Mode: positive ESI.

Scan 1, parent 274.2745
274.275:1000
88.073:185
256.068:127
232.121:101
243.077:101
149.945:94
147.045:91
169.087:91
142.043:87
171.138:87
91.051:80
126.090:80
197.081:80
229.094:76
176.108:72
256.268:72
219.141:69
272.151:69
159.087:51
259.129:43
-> Ion formula probably C16H36NO2+. A better scan would help confirm this. Elutes at 8.5 min.

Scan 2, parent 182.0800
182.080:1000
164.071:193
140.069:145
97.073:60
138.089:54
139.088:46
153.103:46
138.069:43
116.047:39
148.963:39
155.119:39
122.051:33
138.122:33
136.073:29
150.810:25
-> Ion formula probably C9H12NO3+. Confidence 0.64. Elutes at 8.7 min.
Possible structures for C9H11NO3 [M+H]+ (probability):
4-acetyl-3,5-dimethyl-1H-pyrrole-2-carboxylic acid, CC(=O)c1c(C)[nH]c(C(=O)O)c1C: 14%
2-acetyl-8-hydroxy-6,7-dihydro-5H-pyrrolizin-3-one, CC(=O)C1=CC2(O)CCCN2C1=O: 7%
3-hydroxy-5,6-dimethyl-2,3-dihydrofuro[3,2-c]pyridin-4-one, Cc1cc2c(c(=O)n1C)C(O)CO2: 5%
other: 74%
Annotated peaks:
m/z 138.089 C8H12NO+ loss of CO2
m/z 140.069 C7H10NO2+ loss of C2H2O
m/z 164.071 C9H10NO2+ loss of H2O
m/z 182.080 C9H12NO3+ precursor

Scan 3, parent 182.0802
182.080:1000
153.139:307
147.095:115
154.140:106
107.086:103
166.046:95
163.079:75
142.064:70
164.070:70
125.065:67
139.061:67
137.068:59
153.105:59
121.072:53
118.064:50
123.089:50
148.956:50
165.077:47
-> Ion formula probably C9H12NO3+. A better scan would help confirm this. Elutes at 8.7 min.

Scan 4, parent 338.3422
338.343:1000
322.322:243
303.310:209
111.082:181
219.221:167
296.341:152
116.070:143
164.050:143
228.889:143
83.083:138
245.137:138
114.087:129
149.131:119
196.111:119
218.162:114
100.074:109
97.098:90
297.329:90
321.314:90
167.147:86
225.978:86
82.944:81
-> Tentatively the lipid FA 22:1 amide (C22H43NO, [M+H]+). Elutes at 8.7 min.

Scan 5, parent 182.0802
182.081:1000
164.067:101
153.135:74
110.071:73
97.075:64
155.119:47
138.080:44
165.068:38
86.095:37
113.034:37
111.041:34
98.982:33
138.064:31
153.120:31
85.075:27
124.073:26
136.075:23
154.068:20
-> Composition C9H12NO3+; not identified further. A better scan would help confirm this. Elutes at 8.7 min.

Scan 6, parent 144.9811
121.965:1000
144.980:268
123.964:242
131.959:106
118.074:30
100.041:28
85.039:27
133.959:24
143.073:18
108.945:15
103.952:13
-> Likely inorganic or metal-containing ion. Confidence 0.80. Elutes at 8.8 min.

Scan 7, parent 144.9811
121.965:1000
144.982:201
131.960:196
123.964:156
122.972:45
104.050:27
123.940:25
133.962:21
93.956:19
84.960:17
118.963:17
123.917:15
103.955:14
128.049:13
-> Likely inorganic or metal-containing ion. Confidence 0.80. Elutes at 8.8 min.

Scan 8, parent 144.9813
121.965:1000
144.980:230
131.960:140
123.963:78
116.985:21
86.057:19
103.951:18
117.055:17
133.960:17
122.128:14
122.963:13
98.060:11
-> Likely inorganic or metal-containing ion. Confidence 0.80. Elutes at 8.8 min.

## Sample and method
Species: Escherichia coli
Instrument: maXis 4G
Material: culture supernatant
Extract: solid-phase extraction, methanol eluate
Medium: tryptic soy broth
Title: AMG Bloom Attack
Tags: bacteria, cultures, bloom
